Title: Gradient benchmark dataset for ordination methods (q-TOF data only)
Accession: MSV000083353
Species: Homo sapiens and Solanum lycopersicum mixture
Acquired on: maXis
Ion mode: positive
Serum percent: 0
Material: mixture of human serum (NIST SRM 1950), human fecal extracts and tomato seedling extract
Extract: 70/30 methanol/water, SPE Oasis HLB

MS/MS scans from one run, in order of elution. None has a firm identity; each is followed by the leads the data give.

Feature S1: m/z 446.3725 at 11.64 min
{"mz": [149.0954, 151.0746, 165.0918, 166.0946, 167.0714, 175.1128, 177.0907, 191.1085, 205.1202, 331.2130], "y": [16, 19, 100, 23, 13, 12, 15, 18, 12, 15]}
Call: Tentative composition C29H49O3+. What was isolated is the M+1 isotope of that ion.

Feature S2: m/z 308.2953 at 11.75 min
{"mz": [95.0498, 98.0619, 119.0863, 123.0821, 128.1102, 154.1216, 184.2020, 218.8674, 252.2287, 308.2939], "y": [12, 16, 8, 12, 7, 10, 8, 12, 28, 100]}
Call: The ion is C20H38NO+. A better scan would help confirm this.

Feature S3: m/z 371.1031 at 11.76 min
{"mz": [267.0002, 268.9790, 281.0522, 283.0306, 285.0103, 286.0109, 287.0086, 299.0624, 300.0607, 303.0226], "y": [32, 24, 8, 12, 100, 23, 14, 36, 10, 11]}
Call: Reads as siloxane background ion.

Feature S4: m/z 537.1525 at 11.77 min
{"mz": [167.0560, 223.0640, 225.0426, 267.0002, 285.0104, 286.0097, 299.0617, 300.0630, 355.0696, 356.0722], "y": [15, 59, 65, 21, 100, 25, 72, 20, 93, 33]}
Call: Reads as siloxane background ion.

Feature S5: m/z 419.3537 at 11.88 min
{"mz": [121.0643, 136.0529, 137.0600, 138.0656, 162.0683, 163.0750, 177.0904, 178.0953, 191.1065, 400.3306], "y": [5, 13, 100, 13, 5, 25, 84, 11, 28, 5], "assignment": ["C8H9O+", "", "C8H9O2+", "", "", "C10H11O2+", "C11H13O2+", "", "C12H15O2+", ""]}
Call: [M+H]+ of C27H46O3; a weak lead is Cc1cc(O)cc2c1OC(C)(CCCC(C)CCCC(C)CCCC(C)CO)CC2 or something close to it. Likely class: Prenol lipids.
Ranked candidates for C27H46O3 [M+H]+: Cc1cc(O)cc2c1OC(C)(CCCC(C)CCCC(C)CCCC(C)CO)CC2: 0.49 | other: 0.51

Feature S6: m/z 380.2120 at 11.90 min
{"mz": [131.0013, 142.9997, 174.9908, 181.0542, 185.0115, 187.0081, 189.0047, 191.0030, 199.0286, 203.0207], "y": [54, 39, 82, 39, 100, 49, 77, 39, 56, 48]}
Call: Reads as metal adduct ion.

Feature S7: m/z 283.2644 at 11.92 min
{"mz": [91.0537, 93.0707, 95.0861, 97.0645, 107.0859, 109.1025, 121.1006, 135.1161, 149.1328, 163.1477], "y": [43, 35, 65, 67, 100, 56, 73, 53, 61, 35], "assignment": ["C7H7+", "C7H9+", "C7H11+", "C6H9O+", "C8H11+", "", "C9H13+", "C10H15+", "C11H17+", ""]}
Call: Ion C18H35O2+, likely [M+H]+ of C18H34O2; structure open.

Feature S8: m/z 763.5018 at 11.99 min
{"mz": [107.0868, 109.1023, 145.1022, 259.2029, 277.2173, 307.2276, 308.2349, 333.2478, 351.2585, 583.4367], "y": [13, 24, 15, 23, 17, 100, 15, 14, 18, 19], "assignment": ["", "", "C11H13+", "", "C18H29O2+", "C19H31O3+", "C19H32O3+•", "", "", "C37H59O5+"]}
Call: Tentative composition C43H71O11+.

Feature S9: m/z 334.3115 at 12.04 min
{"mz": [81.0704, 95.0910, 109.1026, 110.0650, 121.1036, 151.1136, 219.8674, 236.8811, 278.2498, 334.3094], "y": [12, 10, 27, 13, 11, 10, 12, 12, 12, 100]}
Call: The ion is C22H40NO+. A better scan would help confirm this.

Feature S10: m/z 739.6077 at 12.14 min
{"mz": [186.9520, 306.2803, 307.2853, 335.2559, 337.2732, 338.2696, 339.1841, 381.2967, 382.2964, 625.4155], "y": [2, 15, 3, 2, 5, 2, 3, 100, 16, 2], "assignment": ["", "", "", "", "C21H37O3+", "", "", "C21H42NaO4+", "", ""]}
Call: Tentative composition C42H84NaO8+.

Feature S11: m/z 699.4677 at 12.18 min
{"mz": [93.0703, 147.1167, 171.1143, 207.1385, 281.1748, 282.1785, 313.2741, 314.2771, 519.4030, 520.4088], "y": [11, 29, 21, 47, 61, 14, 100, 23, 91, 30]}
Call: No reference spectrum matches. No confident formula. Precursor loses C6H12O6 to 519.4030. By mass alone: 147.1167 C11H15+, 93.0703 C7H9+.

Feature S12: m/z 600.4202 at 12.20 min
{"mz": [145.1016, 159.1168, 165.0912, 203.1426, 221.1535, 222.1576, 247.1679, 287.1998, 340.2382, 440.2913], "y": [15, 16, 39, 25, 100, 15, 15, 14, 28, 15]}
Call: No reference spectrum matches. No confident formula. By mass alone: 159.1168 C12H15+, 145.1016 C11H13+.

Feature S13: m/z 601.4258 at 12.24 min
{"mz": [145.1003, 159.1168, 165.0909, 203.1426, 221.1534, 222.1564, 247.1682, 287.1998, 340.2383, 440.2909], "y": [13, 11, 57, 31, 100, 18, 15, 13, 21, 12], "assignment": ["C11H13+", "C12H15+", "C10H13O2+", "C14H19O+", "C14H21O2+", "", "C16H23O2+", "C19H27O2+", "C23H32O2+•", "C28H40O4+•"]}
Call: Tentative composition C40H57O4+.

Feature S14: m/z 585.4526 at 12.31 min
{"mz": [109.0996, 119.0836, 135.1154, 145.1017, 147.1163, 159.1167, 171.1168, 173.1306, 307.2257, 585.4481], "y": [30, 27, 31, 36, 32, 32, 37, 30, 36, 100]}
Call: Tentative composition C37H61O5+.

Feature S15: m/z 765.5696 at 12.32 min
{"mz": [215.1796, 309.2571, 337.2499, 355.2626, 356.2661, 357.2779, 358.2799, 373.2694, 729.5435, 730.5460], "y": [7, 16, 19, 67, 20, 100, 23, 16, 14, 9], "assignment": ["C16H23+", "C23H33+", "", "C24H35O2+", "", "C24H37O2+", "", "", "C48H73O5+ (2 H2O lost)", ""]}
Call: Tentative composition C48H77O7+.
Ranked candidates for C48H76O7 [M+H]+: CC(CCC(=O)OC1CCC2(C)C(CCC3C2CC(O)C2(C)C(C(C)CCC(=O)O)CCC32)C1)C1CCC2C3CCC4CC(O)CCC4(C)C3CC(=O)C12C: 0.15 | other: 0.85

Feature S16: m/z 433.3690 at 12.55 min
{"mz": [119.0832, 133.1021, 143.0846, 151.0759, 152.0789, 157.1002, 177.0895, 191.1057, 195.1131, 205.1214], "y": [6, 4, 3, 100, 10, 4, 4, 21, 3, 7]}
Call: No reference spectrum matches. Ranked ion formulas (unconfirmed): C28H49O3+ 0.45. By mass alone: 151.0759 C9H11O2+.

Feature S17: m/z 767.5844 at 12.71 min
{"mz": [147.1167, 195.0034, 201.1641, 203.1765, 211.1488, 275.1988, 313.2756, 339.2665, 357.2782, 358.2820], "y": [6, 9, 8, 7, 7, 7, 11, 16, 100, 29], "assignment": ["C11H15+", "", "C15H21+", "", "C16H19+", "", "", "C24H35O+", "C24H37O2+", ""]}
Call: Likely CC(CCC(=O)O)C1CCC2C3C(O)CC4CC(OC(=O)CCC(C)C5CCC6C7CCC8CC(O)CCC8(C)C7CC(O)C56C)CCC4(C)C3CCC12C or a close isomer (C48H78O7, [M+H]+). A better scan would help confirm this.
Ranked candidates for C48H78O7 [M+H]+: CC(CCC(=O)OC1CCC2(C)C(C1)CC(O)C1C2CCC2(C)C(C(C)CCC(=O)O)CCC12)C1CCC2C3C(O)CC4CC(O)CCC4(C)C3CCC12C: 0.12 | CC(CCC(=O)O)C1CCC2C3C(O)CC4CC(OC(=O)CCC(C)C5CCC6C7CCC8CC(O)CCC8(C)C7CC(O)C56C)CCC4(C)C3CCC12C: 0.03 | CC(CCC(=O)OC1CCC2(C)C(CCC3C2CC(O)C2(C)C(C(C)CCC(=O)O)CCC32)C1)C1CCC2C3CCC4CC(O)CCC4(C)C3CC(O)C12C: 0.03 | CC(CCC(=O)OC1CCC2(C)C(CCC3C2CC(O)C2(C)C(C(C)CCC(=O)O)CCC32)C1)C1CCC2C3C(O)CC4CC(O)CCC4(C)C3CCC12C: 0.03 | other: 0.79

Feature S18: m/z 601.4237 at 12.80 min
{"mz": [133.1005, 145.1014, 147.0805, 159.1171, 165.0917, 203.1427, 221.1552, 222.1565, 340.2380, 440.2928], "y": [20, 21, 15, 21, 66, 31, 100, 17, 27, 16], "assignment": ["C10H13+", "C11H13+", "C10H11O+", "C12H15+", "C10H13O2+", "C14H19O+", "", "", "C23H32O2+•", "C28H40O4+•"]}
Call: Tentative composition C40H57O4+.

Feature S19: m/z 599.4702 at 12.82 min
{"mz": [119.0858, 133.0994, 145.1012, 159.1172, 165.0911, 171.1169, 203.1415, 221.1537, 222.1573, 340.2413], "y": [16, 19, 22, 19, 48, 15, 27, 100, 14, 16], "assignment": ["C9H11+", "", "C11H13+", "C12H15+", "C10H13O2+", "C13H15+", "", "C14H21O2+", "", "C23H32O2+•"]}
Call: Tentative composition C38H63O5+. A better scan would help confirm this.

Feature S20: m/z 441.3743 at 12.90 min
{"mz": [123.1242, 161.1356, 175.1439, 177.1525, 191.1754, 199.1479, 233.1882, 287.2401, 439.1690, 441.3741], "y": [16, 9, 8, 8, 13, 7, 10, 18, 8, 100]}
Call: Tentative composition C30H49O2+.

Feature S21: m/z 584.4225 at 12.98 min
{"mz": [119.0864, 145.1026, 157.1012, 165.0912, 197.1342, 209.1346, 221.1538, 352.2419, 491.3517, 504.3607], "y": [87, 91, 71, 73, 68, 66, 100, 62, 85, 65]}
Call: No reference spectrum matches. No confident formula. By mass alone: 157.1012 C12H13+.

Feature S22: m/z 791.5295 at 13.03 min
{"mz": [149.1292, 179.1429, 184.0728, 189.1300, 259.2030, 277.2185, 335.2577, 336.2660, 351.2505, 611.4745], "y": [14, 13, 29, 11, 17, 15, 100, 17, 20, 21], "assignment": ["", "C12H19O+", "C9H12O4+•", "", "", "", "C21H35O3+", "C21H36O3+•", "", "C32H67O10+"]}
Call: Tentative composition C45H75O11+. A better scan would help confirm this.
Ranked candidates for C45H74O11 [M+H]+: oligomycin A, CCC1C=CC=CCC(C)C(O)C(C)(O)C(=O)C(C)C(O)C(C)C(=O)C(C)C(O)C(C)C=CC(=O)OC2C(C)C(CC1)OC1(CCC(C)C(CC(C)O)O1)C2C: 0.14 | other: 0.86

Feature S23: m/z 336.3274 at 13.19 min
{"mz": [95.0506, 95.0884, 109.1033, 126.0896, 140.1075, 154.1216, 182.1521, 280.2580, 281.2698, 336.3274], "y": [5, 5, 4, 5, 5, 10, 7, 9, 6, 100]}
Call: Tentative composition C22H42NO+.

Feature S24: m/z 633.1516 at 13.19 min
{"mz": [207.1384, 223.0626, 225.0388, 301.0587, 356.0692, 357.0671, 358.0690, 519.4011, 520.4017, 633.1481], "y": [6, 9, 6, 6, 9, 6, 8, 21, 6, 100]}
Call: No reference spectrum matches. No confident formula.

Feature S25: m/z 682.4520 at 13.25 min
{"mz": [109.1008, 138.0554, 161.1326, 187.1474, 189.1643, 201.1597, 203.1791, 227.1821, 405.3530, 527.3784], "y": [34, 28, 23, 21, 44, 35, 100, 22, 61, 20], "assignment": ["C8H13+", "C7H8NO2+", "C12H17+", "C14H19+", "C14H21+", "", "C15H23+", "", "C30H45+", "C36H49NO2+•"]}
Call: [M+H]+ of C44H59NO5; a weak lead is 7-Epizucchini factor A, CC1(COC(=O)c2ccccc2)CCC2(C)CCC3(C)C4=C(CCC3(C)C2C1)C1(C)CCC(OC(=O)c2ccc(N)cc2)C(C)(C)C1CC4O or something close to it.
Ranked candidates for C44H59NO5 [M+H]+: 7-Epizucchini factor A, CC1(COC(=O)c2ccccc2)CCC2(C)CCC3(C)C4=C(CCC3(C)C2C1)C1(C)CCC(OC(=O)c2ccc(N)cc2)C(C)(C)C1CC4O: 0.28 | other: 0.72

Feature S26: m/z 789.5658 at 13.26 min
{"mz": [184.0780, 219.1751, 275.2007, 337.2764, 357.2796, 397.2731, 415.2803, 416.2847, 611.4658, 789.5621], "y": [3, 4, 3, 2, 2, 6, 8, 2, 2, 100], "assignment": ["", "C15H23O+", "C18H27O2+", "", "C24H37O2+", "", "C24H40NaO4+", "", "", ""]}
Call: Ion C48H78NaO7+, likely [M+Na]+ of C48H78O7; structure open. A better scan would help confirm this.
Ranked candidates for C48H78O7 [M+Na]+: CC(CCC(=O)O)C1CCC2C3C(O)CC4CC(OC(=O)CCC(C)C5CCC6C7CCC8CC(O)CCC8(C)C7CC(O)C56C)CCC4(C)C3CCC12C: 0.21 | CC(CCC(=O)OC1CCC2(C)C(C1)CC(O)C1C2CCC2(C)C(C(C)CCC(=O)O)CCC12)C1CCC2C3C(O)CC4CC(O)CCC4(C)C3CCC12C: 0.09 | CC(CCC(=O)OC1CC2CC(O)CCC2(C)C2CCC3(C)C(C(C)CCC(=O)O)CCC3C12)C1CCC2C3C(O)CC4CC(O)CCC4(C)C3CCC12C: 0.05 | CC(CCC(=O)OC(=O)CCC(C)C1CCC2C3C(O)CC4CC(O)CCC4(C)C3CCC12C)C1CCC2C3C(O)CC4CC(O)CCC4(C)C3CCC12C: 0.03 | CC(CCC(=O)OC1CCC2(C)C(CCC3C2CC(O)C2(C)C(C(C)CCC(=O)O)CCC32)C1)C1CCC2C3CCC4CC(O)CCC4(C)C3CC(O)C12C: 0.03 | other: 0.59

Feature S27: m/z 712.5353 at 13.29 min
{"mz": [147.1168, 231.2143, 260.2371, 261.2402, 272.2639, 278.2489, 337.2822, 532.4720, 597.4868, 598.4877], "y": [9, 10, 100, 27, 9, 22, 8, 8, 11, 23], "assignment": ["C11H15+", "", "C18H30N+", "", "", "C18H32NO+", "", "C34H62NO3+", "C39H65O4+", ""]}
Call: A weak lead: HexCer 34:3;O3, C40H73NO9, [M+H]+. A better scan would help confirm this.

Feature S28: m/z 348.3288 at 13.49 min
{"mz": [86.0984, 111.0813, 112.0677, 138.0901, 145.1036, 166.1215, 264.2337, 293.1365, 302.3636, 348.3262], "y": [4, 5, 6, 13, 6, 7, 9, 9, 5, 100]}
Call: Tentative composition C23H42NO+. A better scan would help confirm this.

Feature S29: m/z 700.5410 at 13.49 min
{"mz": [121.1024, 248.2377, 249.2404, 250.2500, 262.2539, 263.2542, 266.2508, 502.4590, 503.4673, 520.4749], "y": [8, 100, 14, 9, 62, 9, 18, 16, 9, 8], "assignment": ["", "C17H30N+", "", "", "C18H32N+", "", "", "", "C30H63O5+", "C33H62NO3+"]}
Call: A weak lead: HexCer 33:2;O3, C39H73NO9, [M+H]+.

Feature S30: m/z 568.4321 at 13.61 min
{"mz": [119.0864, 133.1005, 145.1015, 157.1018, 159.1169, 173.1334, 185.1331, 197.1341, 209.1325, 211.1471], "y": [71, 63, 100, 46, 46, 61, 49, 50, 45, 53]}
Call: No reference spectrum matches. No confident formula. By mass alone: 159.1169 C12H15+, 157.1018 C12H13+, 145.1015 C11H13+, 133.1005 C10H13+, 119.0864 C9H11+.
